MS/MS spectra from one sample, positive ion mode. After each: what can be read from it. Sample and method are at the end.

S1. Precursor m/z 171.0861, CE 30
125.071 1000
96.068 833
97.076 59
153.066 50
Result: Fragments with one fitting formula: 125.071 C6H9N2O+, 97.076 C5H9N2+. No confident formula. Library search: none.

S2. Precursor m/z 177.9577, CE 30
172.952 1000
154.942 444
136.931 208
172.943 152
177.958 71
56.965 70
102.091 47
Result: Reads as inorganic or metal-containing ion. Estimated probability 0.80.

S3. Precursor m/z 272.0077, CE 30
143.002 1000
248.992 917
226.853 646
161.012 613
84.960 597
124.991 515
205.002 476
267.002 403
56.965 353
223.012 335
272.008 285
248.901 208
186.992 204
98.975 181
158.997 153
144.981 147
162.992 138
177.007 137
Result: Probably not a sample metabolite as such: calcium adduct ion, CaC8H10NO7+. Estimated probability 0.64.

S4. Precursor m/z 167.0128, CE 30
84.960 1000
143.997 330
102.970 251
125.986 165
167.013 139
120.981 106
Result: Reads as inorganic or metal-containing ion. Estimated probability 0.80.

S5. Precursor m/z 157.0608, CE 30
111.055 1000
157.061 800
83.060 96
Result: Likely O=C(O)C(O)Cc1c[nH]cn1 (C6H8N2O3, [M+H]+). Likely class: Azoles. Estimated probability 0.80.
Peak formulas, by exact mass: m/z 157.061 precursor | m/z 111.055 C5H7N2O+ loss of CH2O2 | m/z 83.060 C4H7N2+ (piece *Cc1c[nH]cn1)
Structure candidates for C6H8N2O3 [M+H]+, most likely first: O=C(O)C(O)Cc1c[nH]cn1 0.80 | not listed 0.20

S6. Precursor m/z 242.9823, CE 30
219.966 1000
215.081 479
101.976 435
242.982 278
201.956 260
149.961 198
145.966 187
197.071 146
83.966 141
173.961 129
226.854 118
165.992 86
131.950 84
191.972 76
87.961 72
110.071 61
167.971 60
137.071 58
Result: Reads as inorganic or metal-containing ion. Estimated probability 0.80.

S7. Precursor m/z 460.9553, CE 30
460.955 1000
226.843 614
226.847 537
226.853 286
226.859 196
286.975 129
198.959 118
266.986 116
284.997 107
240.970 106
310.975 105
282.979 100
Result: Reads as inorganic or metal-containing ion. Estimated probability 0.65.

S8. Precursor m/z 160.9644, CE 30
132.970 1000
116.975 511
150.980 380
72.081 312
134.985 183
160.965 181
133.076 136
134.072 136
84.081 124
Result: Reads as inorganic or metal-containing ion. Estimated probability 0.80.

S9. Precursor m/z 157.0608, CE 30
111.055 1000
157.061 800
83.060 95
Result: Likely O=C(O)C(O)Cc1c[nH]cn1 (C6H8N2O3, [M+H]+). Likely class: Azoles. Estimated probability 0.80.
Peak formulas, by exact mass: m/z 157.061 precursor | m/z 111.055 C5H7N2O+ loss of CH2O2 | m/z 83.060 C4H7N2+ (piece *Cc1c[nH]cn1)
Structure candidates for C6H8N2O3 [M+H]+, most likely first: O=C(O)C(O)Cc1c[nH]cn1 0.80 | not listed 0.20

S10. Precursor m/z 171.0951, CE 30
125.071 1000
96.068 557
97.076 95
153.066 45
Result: Ion formula probably C7H12N3O2+. What was isolated is the M+1 isotope of that ion. Estimated probability 0.51.

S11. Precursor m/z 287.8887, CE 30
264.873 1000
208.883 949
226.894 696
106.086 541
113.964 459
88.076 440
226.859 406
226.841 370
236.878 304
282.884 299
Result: Reads as inorganic or metal-containing ion. Estimated probability 0.80.

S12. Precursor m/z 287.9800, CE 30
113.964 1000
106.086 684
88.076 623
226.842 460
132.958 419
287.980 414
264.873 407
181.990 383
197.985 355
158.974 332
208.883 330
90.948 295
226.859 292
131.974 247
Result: Reads as inorganic or metal-containing ion. Estimated probability 0.80.

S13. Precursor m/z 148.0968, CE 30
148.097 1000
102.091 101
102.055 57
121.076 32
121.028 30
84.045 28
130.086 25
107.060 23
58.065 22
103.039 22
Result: Losses from the precursor: H2O to 130.086, C2H7N to 103.039, CH2O2 to 102.091, C2H6O to 102.055. Fragments with one fitting formula: 130.086 C6H12NO2+, 103.039 C4H7O3+, 102.091 C5H12NO+, 102.055 C4H8NO2+, 58.065 C3H8N+. No confident formula. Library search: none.

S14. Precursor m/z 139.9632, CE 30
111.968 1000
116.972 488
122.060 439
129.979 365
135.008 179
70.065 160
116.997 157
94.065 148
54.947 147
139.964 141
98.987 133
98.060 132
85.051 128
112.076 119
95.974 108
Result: Reads as inorganic or metal-containing ion. Estimated probability 0.80.

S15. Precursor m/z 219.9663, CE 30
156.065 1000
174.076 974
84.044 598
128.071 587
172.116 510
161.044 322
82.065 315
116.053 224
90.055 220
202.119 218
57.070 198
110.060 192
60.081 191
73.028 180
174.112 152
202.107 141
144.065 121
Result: No confident formula. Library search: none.

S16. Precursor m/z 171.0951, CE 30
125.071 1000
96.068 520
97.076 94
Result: Fragments with one fitting formula: 97.076 C5H9N2+. No confident formula. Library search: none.

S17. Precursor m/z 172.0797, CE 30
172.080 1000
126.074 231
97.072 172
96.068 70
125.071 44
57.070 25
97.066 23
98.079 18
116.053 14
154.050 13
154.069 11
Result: Ion formula C7H11N2O3+; adduct and structure open. What was isolated is the M+1 isotope of that ion.

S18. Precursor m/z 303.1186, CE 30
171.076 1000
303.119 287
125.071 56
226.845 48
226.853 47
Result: Likely formula C12H18N2O7 ([M+H]+, ion C12H19N2O7+). Estimated probability 0.82.
Peak formulas, by exact mass: m/z 303.119 precursor | m/z 171.076 C7H11N2O3+ loss of C5H8O4 | m/z 125.071 C6H9N2O+ loss of C6H10O6
Structure candidates for C12H18N2O7 [M+H]+, most likely first: Cn1cncc1CC(OC1OCC(O)C(O)C1O)C(=O)O (in silico) 0.12 | not listed 0.88

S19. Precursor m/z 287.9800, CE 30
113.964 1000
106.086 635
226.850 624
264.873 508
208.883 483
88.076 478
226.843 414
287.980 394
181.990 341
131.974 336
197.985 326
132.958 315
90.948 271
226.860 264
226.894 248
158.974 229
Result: Reads as inorganic or metal-containing ion. Estimated probability 0.80.

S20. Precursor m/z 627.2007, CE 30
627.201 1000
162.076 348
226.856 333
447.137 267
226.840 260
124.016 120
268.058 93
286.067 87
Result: Losses from the precursor: C6H12O6 to 447.137. Fragments with one fitting formula: 162.076 C6H12NO4+. No confident formula. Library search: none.

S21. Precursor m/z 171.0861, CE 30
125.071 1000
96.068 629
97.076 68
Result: Fragments with one fitting formula: 125.071 C6H9N2O+, 97.076 C5H9N2+. No confident formula. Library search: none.

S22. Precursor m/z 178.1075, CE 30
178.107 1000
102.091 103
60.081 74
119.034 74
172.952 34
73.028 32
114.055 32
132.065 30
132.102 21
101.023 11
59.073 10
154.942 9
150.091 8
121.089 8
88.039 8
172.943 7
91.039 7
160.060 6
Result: Tentatively Anthopleurine, C[N+](C)(C)CC(O)C(O)C(=O)[O-] or a related isomer (C7H15NO4, [M+H]+). Estimated probability 0.50.
Peak formulas, by exact mass: m/z 178.107 precursor | m/z 132.102 C6H14NO2+ loss of CH2O2 | m/z 132.065 C5H10NO3+ loss of C2H6O | m/z 119.034 C4H7O4+ loss of C3H9N | m/z 114.055 C5H8NO2+ loss of C2H8O2 | m/z 102.091 C5H12NO+ loss of C2H4O3 | m/z 101.023 C4H5O3+ loss of C3H11NO | m/z 91.039 C3H7O3+ loss of C4H9NO | m/z 88.039 C3H6NO2+ loss of C4H10O2 | m/z 73.028 C3H5O2+ loss of C4H11NO2 | m/z 60.081 C3H10N+ loss of C4H6O4
Structure candidates for C7H15NO4 [M+H]+, most likely first: Anthopleurine, C[N+](C)(C)CC(O)C(O)C(=O)[O-] 0.40 | not listed 0.60

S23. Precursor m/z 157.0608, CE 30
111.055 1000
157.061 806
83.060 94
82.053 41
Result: Likely O=C(O)C(O)Cc1c[nH]cn1 (C6H8N2O3, [M+H]+). Likely class: Azoles. Estimated probability 0.80.
Peak formulas, by exact mass: m/z 157.061 precursor | m/z 111.055 C5H7N2O+ loss of CH2O2 | m/z 83.060 C4H7N2+ (piece *Cc1c[nH]cn1)
Structure candidates for C6H8N2O3 [M+H]+, most likely first: O=C(O)C(O)Cc1c[nH]cn1 0.80 | not listed 0.20

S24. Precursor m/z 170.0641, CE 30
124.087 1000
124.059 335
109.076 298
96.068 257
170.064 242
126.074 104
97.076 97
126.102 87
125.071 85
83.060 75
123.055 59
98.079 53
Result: Ion formula C7H9N2O3+; adduct and structure open. What was isolated is the M+1 isotope of that ion.

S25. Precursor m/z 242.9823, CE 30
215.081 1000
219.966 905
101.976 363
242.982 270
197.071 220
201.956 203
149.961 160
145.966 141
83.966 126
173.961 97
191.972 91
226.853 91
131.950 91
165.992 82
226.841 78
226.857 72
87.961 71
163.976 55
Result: Reads as inorganic or metal-containing ion. Estimated probability 0.80.
